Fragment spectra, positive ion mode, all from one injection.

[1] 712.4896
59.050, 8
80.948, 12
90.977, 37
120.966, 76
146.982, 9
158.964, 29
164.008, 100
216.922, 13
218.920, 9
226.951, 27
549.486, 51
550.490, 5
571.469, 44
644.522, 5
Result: C37H72NNaO8P+; most likely C37H72NO8P as [M+Na]+. No structure assigned. RT 71.9 min.

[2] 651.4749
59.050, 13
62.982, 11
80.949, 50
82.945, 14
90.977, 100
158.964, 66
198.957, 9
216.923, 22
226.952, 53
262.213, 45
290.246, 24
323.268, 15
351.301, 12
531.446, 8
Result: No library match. Formula: undetermined. RT 72.1 min.

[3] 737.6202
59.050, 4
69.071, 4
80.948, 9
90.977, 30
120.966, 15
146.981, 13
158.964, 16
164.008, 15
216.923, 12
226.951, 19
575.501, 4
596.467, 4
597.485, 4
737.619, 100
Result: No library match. Formula: undetermined. Low-mass fragments fit 69.071 C5H9+. RT 72.1 min.

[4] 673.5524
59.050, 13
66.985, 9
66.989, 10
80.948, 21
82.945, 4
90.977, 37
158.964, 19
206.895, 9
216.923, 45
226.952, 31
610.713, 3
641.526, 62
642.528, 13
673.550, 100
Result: Likely inorganic or metal-containing ion. (p = 0.80). RT 72.5 min.

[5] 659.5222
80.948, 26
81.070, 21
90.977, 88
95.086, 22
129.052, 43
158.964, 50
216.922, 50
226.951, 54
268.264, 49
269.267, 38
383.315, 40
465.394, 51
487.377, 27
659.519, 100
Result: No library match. Formula: undetermined. Low-mass fragments fit 95.086 C7H11+, 81.070 C6H9+. RT 72.8 min.

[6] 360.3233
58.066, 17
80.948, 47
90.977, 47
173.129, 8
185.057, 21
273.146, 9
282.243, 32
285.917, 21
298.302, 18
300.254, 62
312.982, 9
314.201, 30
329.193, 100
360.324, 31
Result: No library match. Formula: undetermined. Low-mass fragments fit 173.129 C8H17N2O2+, 58.066 C3H8N+. RT 72.8 min.

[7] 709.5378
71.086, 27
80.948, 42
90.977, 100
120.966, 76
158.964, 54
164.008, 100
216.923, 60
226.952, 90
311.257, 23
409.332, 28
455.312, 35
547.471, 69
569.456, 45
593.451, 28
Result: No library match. Formula: undetermined. Low-mass fragments fit 71.086 C5H11+. RT 73.0 min.

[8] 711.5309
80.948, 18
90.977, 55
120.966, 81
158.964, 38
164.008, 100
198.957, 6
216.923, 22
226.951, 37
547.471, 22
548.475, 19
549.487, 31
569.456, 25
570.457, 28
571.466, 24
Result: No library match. Formula: undetermined. RT 73.1 min.

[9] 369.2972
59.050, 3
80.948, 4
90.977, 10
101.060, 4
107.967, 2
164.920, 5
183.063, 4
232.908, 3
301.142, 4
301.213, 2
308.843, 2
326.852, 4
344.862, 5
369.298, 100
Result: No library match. Formula: undetermined. Low-mass fragments fit 101.060 C5H9O2+, 59.050 C3H7O+. RT 73.3 min.

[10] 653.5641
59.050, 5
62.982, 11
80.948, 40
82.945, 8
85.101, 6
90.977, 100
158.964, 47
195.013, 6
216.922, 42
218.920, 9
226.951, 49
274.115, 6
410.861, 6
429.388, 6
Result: Likely inorganic or metal-containing ion. (p = 0.80). RT 73.5 min.

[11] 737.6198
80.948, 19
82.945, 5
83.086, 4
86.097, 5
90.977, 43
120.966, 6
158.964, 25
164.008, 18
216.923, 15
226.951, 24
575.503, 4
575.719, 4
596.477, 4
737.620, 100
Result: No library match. Formula: undetermined. Low-mass fragments fit 86.097 C5H12N+, 83.086 C6H11+. RT 73.6 min.

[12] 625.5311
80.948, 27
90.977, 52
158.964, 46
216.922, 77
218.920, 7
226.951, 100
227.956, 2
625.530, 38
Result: Likely inorganic or metal-containing ion. (p = 0.80). RT 74.0 min.

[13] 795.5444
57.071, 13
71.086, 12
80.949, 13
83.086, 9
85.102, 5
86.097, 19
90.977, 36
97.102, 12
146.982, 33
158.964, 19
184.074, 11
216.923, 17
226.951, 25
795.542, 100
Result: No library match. Formula: undetermined. Low-mass fragments fit 97.102 C7H13+, 86.097 C5H12N+, 85.102 C6H13+, 83.086 C6H11+, 71.086 C5H11+. RT 74.1 min.

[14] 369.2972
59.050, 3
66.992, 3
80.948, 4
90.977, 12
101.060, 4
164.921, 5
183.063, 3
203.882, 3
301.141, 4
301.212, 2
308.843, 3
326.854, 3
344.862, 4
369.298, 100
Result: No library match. Formula: undetermined. Low-mass fragments fit 101.060 C5H9O2+, 59.050 C3H7O+. RT 74.1 min.

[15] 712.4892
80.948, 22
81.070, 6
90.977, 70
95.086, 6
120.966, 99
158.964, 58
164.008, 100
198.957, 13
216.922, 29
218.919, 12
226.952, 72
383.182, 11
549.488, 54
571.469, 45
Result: C37H72NNaO8P+; most likely C37H72NO8P as [M+Na]+. No structure assigned. Some main peaks are unassigned, so the spectrum may be mixed. RT 74.1 min.

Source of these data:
Species: Bathymodiolus gladius
Instrument: Q Exactive
Preparation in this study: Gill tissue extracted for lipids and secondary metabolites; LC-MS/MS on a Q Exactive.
Material: gill tissue
Dataset: Bathymodiolus comp
Tags: metabolomics
